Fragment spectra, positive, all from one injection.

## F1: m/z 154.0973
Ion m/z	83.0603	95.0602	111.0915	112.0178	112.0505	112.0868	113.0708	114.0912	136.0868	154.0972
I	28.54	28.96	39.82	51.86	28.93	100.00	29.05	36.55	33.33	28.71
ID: [M+H]+ of C7H11N3O; a weak lead is N-Acetylhistamine, CC(=O)NCCc1c[nH]cn1 or something close to it. (p = 0.62). RT = 706 s.
Assigned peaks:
- 83.0603 = C4H7N2+ (loss of C3H5NO)
- 95.0602 = C5H7N2+ (loss of C2H5NO)
- 111.0915 = C6H11N2+ (loss of HNCO)
- 112.0505 = C4H6N3O+ (loss of C3H6)
- 112.0868 = C5H10N3+ (loss of C2H2O)
- 113.0708 = C5H9N2O+ (loss of C2H3N)
- 114.0912 = C6H12NO+ (loss of CN2)
- 136.0868 = C7H10N3+ (loss of H2O)
- 154.0972 = precursor
Chance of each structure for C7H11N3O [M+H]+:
- N-Acetylhistamine, CC(=O)NCCc1c[nH]cn1 (49%)
- something else (51%)

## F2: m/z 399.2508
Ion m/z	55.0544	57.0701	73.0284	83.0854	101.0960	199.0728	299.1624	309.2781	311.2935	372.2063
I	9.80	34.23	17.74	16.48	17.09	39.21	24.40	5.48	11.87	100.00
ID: C18H39O7P, seen as [M+H]+; assigned to Tri(butoxyethyl)phosphate, CCCCOCCOP(=O)(OCCOCCCC)OCCOCCCC. Class: Organic phosphoric acids and derivatives. (p = 0.94). RT = 703 s.
Assigned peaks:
- 55.0544 = C4H7+
- 57.0701 = C4H9+
- 73.0284 = C3H5O2+
- 83.0854 = C6H11+
- 101.0960 = C6H13O+
- 199.0728 = C6H16O5P+
- 299.1624 = C12H28O6P+ (loss of C6H12O)
Chance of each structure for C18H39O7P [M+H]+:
- Tri(butoxyethyl)phosphate, CCCCOCCOP(=O)(OCCOCCCC)OCCOCCCC (94%)
- something else (6%)

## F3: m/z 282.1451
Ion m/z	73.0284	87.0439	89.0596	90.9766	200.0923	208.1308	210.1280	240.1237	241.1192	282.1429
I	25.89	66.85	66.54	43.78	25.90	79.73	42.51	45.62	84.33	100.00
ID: Low-mass fragments fit 89.0596 C4H9O2+, 87.0439 C4H7O2+, 73.0284 C3H5O2+. RT = 711 s

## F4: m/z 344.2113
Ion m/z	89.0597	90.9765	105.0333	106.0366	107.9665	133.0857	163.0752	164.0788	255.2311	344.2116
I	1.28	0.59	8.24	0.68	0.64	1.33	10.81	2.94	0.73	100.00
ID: Low-mass fragments fit 133.0857 C6H13O3+, 89.0597 C4H9O2+. RT = 708 s

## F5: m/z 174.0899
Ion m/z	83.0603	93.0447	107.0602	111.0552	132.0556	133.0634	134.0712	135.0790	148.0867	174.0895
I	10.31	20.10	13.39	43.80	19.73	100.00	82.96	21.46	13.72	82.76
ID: Low-mass fragments fit 134.0712 C7H8N3+, 132.0556 C7H6N3+, 107.0602 C6H7N2+. RT = 714 s

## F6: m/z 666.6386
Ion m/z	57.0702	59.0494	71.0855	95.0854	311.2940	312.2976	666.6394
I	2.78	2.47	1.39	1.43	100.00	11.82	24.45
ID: [M]+ of C42H84NO4; a weak lead is dimethylbis[2-(octadecanoyloxy)ethyl]azanium, CCCCCCCCCCCCCCCCCC(=O)OCC[N+](C)(C)CCOC(=O)CCCCCCCCCCCCCCCCC or something close to it. (p = 0.51). RT = 712 s.
Assigned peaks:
- 311.2940 = C20H39O2+
- 666.6394 = precursor
Chance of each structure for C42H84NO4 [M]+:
- dimethylbis[2-(octadecanoyloxy)ethyl]azanium, CCCCCCCCCCCCCCCCCC(=O)OCC[N+](C)(C)CCOC(=O)CCCCCCCCCCCCCCCCC (42%)
- something else (58%)

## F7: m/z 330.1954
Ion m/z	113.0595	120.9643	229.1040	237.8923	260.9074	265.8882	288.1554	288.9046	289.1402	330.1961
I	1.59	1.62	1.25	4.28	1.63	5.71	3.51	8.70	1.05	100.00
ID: Low-mass fragments fit 113.0595 C6H9O2+. RT = 709 s

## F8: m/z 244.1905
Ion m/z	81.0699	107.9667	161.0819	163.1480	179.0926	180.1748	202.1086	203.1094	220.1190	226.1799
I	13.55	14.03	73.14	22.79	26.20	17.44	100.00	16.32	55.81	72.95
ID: Ion C13H26NO3+, likely [M+H]+ of C13H25NO3; structure open. Some main peaks are unassigned, so the spectrum may be mixed. RT = 714 s

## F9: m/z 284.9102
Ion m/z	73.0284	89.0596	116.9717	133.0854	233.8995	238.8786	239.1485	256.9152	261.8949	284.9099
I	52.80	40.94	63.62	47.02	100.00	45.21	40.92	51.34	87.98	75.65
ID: Reads as inorganic or metal-containing ion. (p = 0.80). RT = 715 s

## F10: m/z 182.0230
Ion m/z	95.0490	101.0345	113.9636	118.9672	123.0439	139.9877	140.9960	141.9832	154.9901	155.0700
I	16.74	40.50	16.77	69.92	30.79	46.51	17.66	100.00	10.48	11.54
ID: Low-mass fragments fit 101.0345 C3H5N2O2+. RT = 707 s

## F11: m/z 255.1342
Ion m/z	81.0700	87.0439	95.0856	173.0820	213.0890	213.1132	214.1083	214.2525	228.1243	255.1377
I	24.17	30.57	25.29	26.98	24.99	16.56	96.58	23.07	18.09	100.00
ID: Losses from the precursor: HCN to 228.1243. Low-mass fragments fit 173.0820 C9H9N4+, 95.0856 C7H11+, 87.0439 C4H7O2+, 81.0700 C6H9+. RT = 705 s

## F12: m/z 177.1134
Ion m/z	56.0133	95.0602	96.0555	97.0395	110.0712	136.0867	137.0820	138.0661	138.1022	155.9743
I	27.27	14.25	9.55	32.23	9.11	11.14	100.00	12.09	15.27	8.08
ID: Ion C9H13N4+, likely [M+H]+ of C9H12N4; structure open. A better scan would help confirm this. (p = 0.75). RT = 710 s.
Assigned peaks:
- 95.0602 = C5H7N2+ (loss of C4H6N2)
- 96.0555 = C4H6N3+ (loss of C5H7N)
- 110.0712 = C5H8N3+ (loss of C4H5N)
- 136.0867 = C7H10N3+ (loss of C2H3N)
- 137.0820 = C6H9N4+ (loss of C3H4)
- 138.1022 = C7H12N3+ (loss of C2HN)

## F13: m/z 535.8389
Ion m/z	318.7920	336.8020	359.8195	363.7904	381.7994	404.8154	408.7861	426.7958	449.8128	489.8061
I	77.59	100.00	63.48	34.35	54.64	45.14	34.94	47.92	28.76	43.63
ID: Reads as inorganic or metal-containing ion. (p = 0.80). RT = 704 s

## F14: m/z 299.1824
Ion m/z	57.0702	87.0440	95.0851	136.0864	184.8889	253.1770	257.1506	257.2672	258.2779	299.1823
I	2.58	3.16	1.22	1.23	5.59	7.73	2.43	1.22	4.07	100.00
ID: Best ion formula, uncertain: C14H28NaO5+. This ion alone may not settle the call. (p = 0.74). RT = 709 s.
Assigned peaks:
- 57.0702 = C4H9+
- 87.0440 = C4H7O2+
- 95.0851 = C7H11+
- 253.1770 = C13H26NaO3+ (loss of CH2O2)
- 299.1823 = precursor

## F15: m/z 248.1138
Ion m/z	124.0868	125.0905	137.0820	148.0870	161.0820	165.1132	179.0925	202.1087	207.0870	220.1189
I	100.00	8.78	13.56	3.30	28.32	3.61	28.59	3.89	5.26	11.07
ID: Best ion formula, uncertain: C11H14N5O2+. (p = 0.61). RT = 713 s.
Assigned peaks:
- 124.0868 = C6H10N3+ (loss of C5H4N2O2)
- 137.0820 = C6H9N4+ (loss of C5H5NO2)
- 161.0820 = C8H9N4+ (loss of C3H5NO2)
- 179.0925 = C8H11N4O+ (loss of C3H3NO)
- 207.0870 = C9H11N4O2+ (loss of C2H3N)
- 220.1189 = C10H14N5O+ (loss of CO)

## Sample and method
Source given for the study: built environment
Acquired on: Q Exactive
Study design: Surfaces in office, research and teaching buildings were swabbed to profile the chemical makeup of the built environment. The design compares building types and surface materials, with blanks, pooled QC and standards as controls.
Method: C18 positive ESI Q Exactive Plus
Setting: research building
Extract: 50% ethanol
Surface location: freezer_room_floor
Material: cloth surface swab
Data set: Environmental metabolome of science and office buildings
Tags: built environment
